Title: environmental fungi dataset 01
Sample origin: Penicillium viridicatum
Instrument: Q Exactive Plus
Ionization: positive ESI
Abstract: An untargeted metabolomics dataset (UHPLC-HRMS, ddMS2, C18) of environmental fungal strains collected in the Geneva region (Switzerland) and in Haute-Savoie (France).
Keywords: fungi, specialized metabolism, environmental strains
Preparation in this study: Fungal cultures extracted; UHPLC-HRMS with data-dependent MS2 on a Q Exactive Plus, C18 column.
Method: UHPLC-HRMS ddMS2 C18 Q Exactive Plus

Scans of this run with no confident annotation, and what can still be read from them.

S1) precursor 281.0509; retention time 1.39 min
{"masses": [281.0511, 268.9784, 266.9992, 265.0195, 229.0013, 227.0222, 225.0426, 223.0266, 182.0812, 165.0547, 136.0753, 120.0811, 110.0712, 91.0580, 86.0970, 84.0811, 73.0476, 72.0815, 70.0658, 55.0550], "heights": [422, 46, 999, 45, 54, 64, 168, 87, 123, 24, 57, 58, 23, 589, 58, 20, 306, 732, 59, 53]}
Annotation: Likely siloxane background ion. (p = 0.95)

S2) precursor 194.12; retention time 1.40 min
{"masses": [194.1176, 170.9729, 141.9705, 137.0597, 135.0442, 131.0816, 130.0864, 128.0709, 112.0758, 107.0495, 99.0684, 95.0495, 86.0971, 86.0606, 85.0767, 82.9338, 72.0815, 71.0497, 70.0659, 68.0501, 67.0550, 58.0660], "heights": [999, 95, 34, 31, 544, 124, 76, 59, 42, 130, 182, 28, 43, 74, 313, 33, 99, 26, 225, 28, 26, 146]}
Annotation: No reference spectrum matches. No formula scored well. Fragments with one fitting formula: 86.0606 C4H8NO+.

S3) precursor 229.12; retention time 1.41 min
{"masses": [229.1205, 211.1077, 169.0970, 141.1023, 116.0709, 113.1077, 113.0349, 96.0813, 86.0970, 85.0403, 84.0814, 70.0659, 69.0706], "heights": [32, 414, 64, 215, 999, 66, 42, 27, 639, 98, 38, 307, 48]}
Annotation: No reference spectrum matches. No formula scored well. Fragments with one fitting formula: 169.0970 C8H13N2O2+, 141.1023 C7H13N2O+, 116.0709 C5H10NO2+, 113.1077 C6H13N2+, 86.0970 C5H12N+.

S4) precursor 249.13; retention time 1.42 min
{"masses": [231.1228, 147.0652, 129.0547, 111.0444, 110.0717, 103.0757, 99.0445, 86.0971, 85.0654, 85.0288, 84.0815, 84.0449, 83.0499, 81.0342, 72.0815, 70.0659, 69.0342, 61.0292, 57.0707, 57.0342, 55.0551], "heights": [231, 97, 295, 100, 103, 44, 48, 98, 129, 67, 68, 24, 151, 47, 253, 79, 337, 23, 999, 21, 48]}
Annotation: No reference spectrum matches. No formula scored well. Fragments with one fitting formula: 85.0654 C5H9O+.

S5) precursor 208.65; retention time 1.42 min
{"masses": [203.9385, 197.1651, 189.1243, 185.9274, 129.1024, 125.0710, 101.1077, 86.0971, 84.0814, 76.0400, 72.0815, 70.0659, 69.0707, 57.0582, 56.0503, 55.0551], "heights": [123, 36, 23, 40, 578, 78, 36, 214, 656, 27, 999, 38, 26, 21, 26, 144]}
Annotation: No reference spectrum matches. No formula scored well.

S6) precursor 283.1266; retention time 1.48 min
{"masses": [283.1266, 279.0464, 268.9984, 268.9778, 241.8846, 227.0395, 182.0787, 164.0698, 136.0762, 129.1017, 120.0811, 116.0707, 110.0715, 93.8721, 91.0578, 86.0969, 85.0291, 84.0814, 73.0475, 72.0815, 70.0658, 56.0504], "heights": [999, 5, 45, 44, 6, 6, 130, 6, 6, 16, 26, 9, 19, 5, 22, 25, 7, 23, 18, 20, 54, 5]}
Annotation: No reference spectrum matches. No formula scored well. Fragments with one fitting formula: 120.0811 C8H10N+, 116.0707 C5H10NO2+, 110.0715 C5H8N3+, 86.0969 C5H12N+, 84.0814 C5H10N+.

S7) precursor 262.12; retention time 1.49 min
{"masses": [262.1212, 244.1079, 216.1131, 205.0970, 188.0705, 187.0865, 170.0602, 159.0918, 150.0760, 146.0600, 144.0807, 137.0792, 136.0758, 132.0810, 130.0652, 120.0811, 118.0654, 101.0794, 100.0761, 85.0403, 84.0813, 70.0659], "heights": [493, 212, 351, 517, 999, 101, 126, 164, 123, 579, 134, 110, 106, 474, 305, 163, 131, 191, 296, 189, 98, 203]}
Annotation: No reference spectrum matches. No formula scored well. Fragments with one fitting formula: 159.0918 C10H11N2+, 146.0600 C9H8NO+, 144.0807 C10H10N+, 136.0758 C8H10NO+, 132.0810 C9H10N+, 130.0652 C9H8N+, 120.0811 C8H10N+, 118.0654 C8H8N+, 100.0761 C5H10NO+, 85.0403 C3H5N2O+, 84.0813 C5H10N+.

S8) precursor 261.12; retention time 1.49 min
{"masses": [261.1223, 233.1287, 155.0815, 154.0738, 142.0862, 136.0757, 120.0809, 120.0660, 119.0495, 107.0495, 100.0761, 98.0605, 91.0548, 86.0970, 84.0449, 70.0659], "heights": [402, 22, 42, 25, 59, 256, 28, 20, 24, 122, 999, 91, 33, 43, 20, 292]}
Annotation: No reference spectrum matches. No formula scored well. Fragments with one fitting formula: 142.0862 C7H12NO2+, 136.0757 C8H10NO+, 107.0495 C7H7O+, 100.0761 C5H10NO+, 98.0605 C5H8NO+.
